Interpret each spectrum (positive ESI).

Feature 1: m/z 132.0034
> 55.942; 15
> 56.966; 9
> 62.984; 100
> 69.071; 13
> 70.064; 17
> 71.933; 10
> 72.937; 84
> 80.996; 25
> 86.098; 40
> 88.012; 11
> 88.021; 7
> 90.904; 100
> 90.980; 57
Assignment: Reads as inorganic or metal-containing ion. tR 12.6 min.

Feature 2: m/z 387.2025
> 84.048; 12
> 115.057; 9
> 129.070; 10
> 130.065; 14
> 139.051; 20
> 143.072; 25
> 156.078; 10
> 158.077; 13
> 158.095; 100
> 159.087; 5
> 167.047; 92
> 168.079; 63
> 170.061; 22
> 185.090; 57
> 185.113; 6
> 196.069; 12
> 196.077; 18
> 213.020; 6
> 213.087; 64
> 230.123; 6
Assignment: Small ions: 130.065 C9H8N+, 129.070 C10H9+. tR 12.6 min.

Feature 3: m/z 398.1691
> 125.998; 5
> 188.068; 21
> 205.084; 12 "C10H14NaO3+"
> 233.083; 5
> 251.099; 17 "C10H16N2NaO4+"
> 398.167; 100 "C19H25N3NaO5+ (precursor)"
Assignment: Best ion formula, uncertain: C19H25N3NaO5+. tR 12.5 min.
Ranked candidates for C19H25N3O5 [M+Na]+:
COc1ccc2c(c1)cc(C(=O)NC(C(=O)NCCC(=O)O)C(C)C)n2C (15%)
not listed (85%)

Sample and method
Source given for the study: vinegar
Acquired on: Agilent 5977B,  TripleTOF5600
Material: commercial vinegar
Data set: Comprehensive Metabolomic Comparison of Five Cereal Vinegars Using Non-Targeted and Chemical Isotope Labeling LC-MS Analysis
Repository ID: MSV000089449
